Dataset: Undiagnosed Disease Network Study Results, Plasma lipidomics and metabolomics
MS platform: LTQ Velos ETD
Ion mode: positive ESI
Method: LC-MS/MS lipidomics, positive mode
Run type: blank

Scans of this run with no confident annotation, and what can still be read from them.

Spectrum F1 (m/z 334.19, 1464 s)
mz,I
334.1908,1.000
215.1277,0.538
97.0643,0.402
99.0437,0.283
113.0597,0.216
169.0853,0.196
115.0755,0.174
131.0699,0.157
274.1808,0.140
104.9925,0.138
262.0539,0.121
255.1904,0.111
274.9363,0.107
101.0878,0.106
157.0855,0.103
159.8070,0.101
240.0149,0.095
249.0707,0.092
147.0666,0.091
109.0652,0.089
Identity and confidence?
Small ions: 157.0855 C8H13O3+, 131.0699 C6H11O3+, 115.0755 C6H11O2+, 113.0597 C6H9O2+, 109.0652 C7H9O+, 99.0437 C5H7O2+, 97.0643 C6H9O+.

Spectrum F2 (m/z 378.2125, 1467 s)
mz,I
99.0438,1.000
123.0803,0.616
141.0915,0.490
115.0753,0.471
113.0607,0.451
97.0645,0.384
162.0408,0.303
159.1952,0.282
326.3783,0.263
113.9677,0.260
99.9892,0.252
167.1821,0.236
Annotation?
Small ions: 162.0408 C6H4N5O+, 123.0803 C8H11O+, 115.0753 C6H11O2+, 99.0438 C5H7O2+, 97.0645 C6H9O+.

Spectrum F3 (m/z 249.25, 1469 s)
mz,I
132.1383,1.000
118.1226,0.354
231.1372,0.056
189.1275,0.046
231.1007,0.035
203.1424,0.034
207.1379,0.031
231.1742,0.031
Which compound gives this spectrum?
Not annotated.

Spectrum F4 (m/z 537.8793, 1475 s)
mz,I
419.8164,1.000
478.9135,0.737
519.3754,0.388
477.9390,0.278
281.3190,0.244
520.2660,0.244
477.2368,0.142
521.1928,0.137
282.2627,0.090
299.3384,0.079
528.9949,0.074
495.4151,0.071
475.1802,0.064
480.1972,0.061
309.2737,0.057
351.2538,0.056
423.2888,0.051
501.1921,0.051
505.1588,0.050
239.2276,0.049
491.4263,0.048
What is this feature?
Reads as inorganic or metal-containing ion. This scan alone may not settle the call. (p = 0.78)

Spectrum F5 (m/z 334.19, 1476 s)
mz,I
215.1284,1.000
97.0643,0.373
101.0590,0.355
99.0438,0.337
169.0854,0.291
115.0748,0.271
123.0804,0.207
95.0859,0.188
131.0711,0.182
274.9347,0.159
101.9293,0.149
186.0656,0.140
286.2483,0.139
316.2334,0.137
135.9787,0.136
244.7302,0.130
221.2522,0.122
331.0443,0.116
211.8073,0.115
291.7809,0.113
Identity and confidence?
Small ions: 123.0804 C8H11O+, 99.0438 C5H7O2+, 97.0643 C6H9O+, 95.0859 C7H11+.

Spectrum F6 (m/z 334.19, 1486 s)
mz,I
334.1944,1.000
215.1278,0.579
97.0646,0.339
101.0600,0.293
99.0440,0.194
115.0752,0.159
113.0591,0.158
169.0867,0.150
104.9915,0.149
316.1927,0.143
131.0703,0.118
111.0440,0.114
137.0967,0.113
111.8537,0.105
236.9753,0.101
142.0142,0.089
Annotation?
Small ions: 131.0703 C6H11O3+, 115.0752 C6H11O2+, 111.0440 C6H7O2+, 101.0600 C5H9O2+, 99.0440 C5H7O2+, 97.0646 C6H9O+.

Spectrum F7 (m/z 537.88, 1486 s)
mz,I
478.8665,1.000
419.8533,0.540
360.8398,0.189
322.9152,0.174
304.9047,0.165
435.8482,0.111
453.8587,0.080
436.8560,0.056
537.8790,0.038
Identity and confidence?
Reads as inorganic or metal-containing ion. (p = 0.80)

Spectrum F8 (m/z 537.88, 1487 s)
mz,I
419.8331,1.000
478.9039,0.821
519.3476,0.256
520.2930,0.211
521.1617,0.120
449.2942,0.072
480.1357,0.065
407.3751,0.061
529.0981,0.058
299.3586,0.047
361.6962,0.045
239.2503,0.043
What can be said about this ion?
Reads as inorganic or metal-containing ion. (p = 0.80)

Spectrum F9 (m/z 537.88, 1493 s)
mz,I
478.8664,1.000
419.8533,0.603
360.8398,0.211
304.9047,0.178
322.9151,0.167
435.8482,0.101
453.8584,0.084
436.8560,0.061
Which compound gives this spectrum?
Reads as inorganic or metal-containing ion. (p = 0.80)

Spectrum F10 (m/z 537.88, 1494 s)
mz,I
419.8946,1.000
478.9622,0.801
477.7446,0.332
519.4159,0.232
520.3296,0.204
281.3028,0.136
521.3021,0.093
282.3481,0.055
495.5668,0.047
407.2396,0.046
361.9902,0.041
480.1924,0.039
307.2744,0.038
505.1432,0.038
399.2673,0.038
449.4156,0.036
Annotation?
Reads as inorganic or metal-containing ion. This scan alone may not settle the call. (p = 0.76)

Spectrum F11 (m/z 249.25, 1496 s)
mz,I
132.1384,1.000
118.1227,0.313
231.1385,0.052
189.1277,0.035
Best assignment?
Unassigned.

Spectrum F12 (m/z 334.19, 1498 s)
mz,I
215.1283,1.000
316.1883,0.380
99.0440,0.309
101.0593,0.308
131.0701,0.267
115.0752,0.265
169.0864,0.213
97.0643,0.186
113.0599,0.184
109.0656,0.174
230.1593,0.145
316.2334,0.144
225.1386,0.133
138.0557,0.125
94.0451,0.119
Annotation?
Small ions: 169.0864 C9H13O3+, 131.0701 C6H11O3+, 115.0752 C6H11O2+, 113.0599 C6H9O2+, 101.0593 C5H9O2+, 99.0440 C5H7O2+.

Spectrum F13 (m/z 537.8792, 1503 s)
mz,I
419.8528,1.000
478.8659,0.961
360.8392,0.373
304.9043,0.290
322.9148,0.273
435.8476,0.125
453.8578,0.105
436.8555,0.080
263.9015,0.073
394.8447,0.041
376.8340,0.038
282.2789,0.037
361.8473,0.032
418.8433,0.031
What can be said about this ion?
Reads as inorganic or metal-containing ion. (p = 0.80)

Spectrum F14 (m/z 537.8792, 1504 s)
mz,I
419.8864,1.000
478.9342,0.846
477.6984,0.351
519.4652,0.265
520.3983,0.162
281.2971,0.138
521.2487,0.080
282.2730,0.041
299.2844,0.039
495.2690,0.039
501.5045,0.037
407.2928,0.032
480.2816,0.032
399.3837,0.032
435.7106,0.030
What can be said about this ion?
Reads as inorganic or metal-containing ion. This scan alone may not settle the call. (p = 0.78)

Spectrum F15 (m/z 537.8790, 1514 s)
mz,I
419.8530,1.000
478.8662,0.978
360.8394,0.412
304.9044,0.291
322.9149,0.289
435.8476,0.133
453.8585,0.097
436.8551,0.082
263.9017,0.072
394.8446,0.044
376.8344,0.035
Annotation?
Reads as inorganic or metal-containing ion. (p = 0.80)

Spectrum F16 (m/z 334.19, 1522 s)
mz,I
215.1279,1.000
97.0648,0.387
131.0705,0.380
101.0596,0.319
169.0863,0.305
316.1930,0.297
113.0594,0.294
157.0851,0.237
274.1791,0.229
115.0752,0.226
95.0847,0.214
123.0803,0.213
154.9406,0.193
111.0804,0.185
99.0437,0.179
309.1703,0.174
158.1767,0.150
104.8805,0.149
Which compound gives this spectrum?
Small ions: 169.0863 C9H13O3+, 131.0705 C6H11O3+, 123.0803 C8H11O+, 115.0752 C6H11O2+, 113.0594 C6H9O2+, 111.0804 C7H11O+, 101.0596 C5H9O2+, 99.0437 C5H7O2+, 97.0648 C6H9O+.
